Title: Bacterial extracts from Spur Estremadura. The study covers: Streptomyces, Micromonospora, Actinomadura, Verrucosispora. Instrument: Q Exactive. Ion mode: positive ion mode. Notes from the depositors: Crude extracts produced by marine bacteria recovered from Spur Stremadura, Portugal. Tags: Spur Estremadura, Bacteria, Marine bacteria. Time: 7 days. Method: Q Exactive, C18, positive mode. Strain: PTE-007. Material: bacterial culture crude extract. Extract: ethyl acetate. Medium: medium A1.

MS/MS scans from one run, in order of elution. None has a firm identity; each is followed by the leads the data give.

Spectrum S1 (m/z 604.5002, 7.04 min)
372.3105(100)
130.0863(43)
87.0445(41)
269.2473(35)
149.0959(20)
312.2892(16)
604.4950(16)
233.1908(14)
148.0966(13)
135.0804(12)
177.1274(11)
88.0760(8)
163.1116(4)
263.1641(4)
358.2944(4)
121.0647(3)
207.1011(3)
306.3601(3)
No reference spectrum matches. Tentative formulas, best first: C34H70NO5S+ (score 0.31, explains 98%). Fragments with one fitting formula: 148.0966 C6H14NO3+, 88.0760 C4H10NO+, 87.0445 C4H7O2+.

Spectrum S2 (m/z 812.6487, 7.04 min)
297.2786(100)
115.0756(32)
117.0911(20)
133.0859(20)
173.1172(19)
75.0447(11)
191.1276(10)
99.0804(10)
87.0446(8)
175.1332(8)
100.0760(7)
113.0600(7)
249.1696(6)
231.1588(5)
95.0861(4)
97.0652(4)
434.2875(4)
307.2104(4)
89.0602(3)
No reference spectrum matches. No formula scored well. Fragments with one fitting formula: 87.0446 C4H7O2+, 75.0447 C3H7O2+.

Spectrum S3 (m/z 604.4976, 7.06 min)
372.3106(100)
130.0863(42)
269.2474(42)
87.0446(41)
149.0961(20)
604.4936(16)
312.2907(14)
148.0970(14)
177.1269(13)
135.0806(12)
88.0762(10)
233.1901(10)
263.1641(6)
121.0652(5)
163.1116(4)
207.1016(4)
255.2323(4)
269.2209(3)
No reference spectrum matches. Tentative formulas, best first: C34H70NO5S+ (score 0.73, explains 97%); C37H66NO5+ (score 0.19, explains 95%). Assuming C34H70NO5S+: assigned ions: 372.3106 C21H42NO4+, 312.2907 C19H38NO2+, 269.2474 C17H33O2+, 263.1641 C16H23O3+, 233.1901 C16H25O+, 177.1269 C12H17O+, 149.0961 C10H13O+, 135.0806 C9H11O+, 121.0652 C8H9O+, 87.0446 C4H7O2+.

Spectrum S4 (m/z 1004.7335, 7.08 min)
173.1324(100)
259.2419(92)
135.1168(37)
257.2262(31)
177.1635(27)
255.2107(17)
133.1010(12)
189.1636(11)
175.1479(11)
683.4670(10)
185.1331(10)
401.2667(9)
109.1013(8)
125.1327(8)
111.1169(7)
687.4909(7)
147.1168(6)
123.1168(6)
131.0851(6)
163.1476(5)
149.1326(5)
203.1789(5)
Best ion formula, uncertain: C65H98NO7+. (p = 0.54).
Assigned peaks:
  109.1013 = C8H13+
  111.1169 = C8H15+
  123.1168 = C9H15+
  125.1327 = C9H17+
  131.0851 = C10H11+
  133.1010 = C10H13+
  135.1168 = C10H15+
  147.1168 = C11H15+
  149.1326 = C11H17+
  163.1476 = C12H19+
  173.1324 = C13H17+
  175.1479 = C13H19+
  177.1635 = C13H21+
  185.1331 = C14H17+
  189.1636 = C14H21+
  203.1789 = C15H23+
  255.2107 = C19H27+
  257.2262 = C19H29+
  259.2419 = C19H31+
  401.2667 = C25H37O4+
  683.4670 = C45H63O5+

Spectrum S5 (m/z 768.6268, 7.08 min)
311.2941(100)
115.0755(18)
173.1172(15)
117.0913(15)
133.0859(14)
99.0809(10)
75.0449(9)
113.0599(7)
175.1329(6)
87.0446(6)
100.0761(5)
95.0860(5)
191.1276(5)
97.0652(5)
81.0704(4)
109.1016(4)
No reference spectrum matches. No formula scored well. Fragments with one fitting formula: 87.0446 C4H7O2+, 75.0449 C3H7O2+.

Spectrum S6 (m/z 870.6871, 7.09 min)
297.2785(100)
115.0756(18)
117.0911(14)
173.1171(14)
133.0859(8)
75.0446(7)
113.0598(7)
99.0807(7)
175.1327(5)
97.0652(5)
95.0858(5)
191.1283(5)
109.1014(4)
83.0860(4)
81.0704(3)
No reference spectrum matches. No formula scored well. Fragments with one fitting formula: 95.0858 C7H11+, 75.0446 C3H7O2+.

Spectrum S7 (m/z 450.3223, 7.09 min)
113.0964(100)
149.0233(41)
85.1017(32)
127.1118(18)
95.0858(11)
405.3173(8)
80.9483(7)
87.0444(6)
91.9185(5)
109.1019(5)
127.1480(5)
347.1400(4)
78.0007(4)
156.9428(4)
C26H44NO5+; most likely C26H40O5 as [M+NH4]+. No structure assigned. (p = 0.81).
Assigned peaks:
  85.1017 = C6H13+
  87.0444 = C4H7O2+
  95.0858 = C7H11+
  109.1019 = C8H13+
  113.0964 = C7H13O+
  127.1118 = C8H15O+
  127.1480 = C9H19+
  149.0233 = C8H5O3+

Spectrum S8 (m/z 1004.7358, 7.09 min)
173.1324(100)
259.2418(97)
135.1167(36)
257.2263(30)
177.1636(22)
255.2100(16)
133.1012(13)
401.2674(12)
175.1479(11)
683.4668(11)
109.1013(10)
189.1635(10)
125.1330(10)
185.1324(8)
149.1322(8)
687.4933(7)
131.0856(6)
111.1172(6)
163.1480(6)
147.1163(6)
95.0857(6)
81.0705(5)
Best ion formula, uncertain: C65H98NO7+. (p = 0.54).
Assigned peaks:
  81.0705 = C6H9+
  95.0857 = C7H11+
  109.1013 = C8H13+
  111.1172 = C8H15+
  125.1330 = C9H17+
  131.0856 = C10H11+
  133.1012 = C10H13+
  135.1167 = C10H15+
  147.1163 = C11H15+
  149.1322 = C11H17+
  163.1480 = C12H19+
  173.1324 = C13H17+
  175.1479 = C13H19+
  177.1636 = C13H21+
  185.1324 = C14H17+
  189.1635 = C14H21+
  255.2100 = C19H27+
  257.2263 = C19H29+
  259.2418 = C19H31+
  401.2674 = C25H37O4+
  683.4668 = C45H63O5+
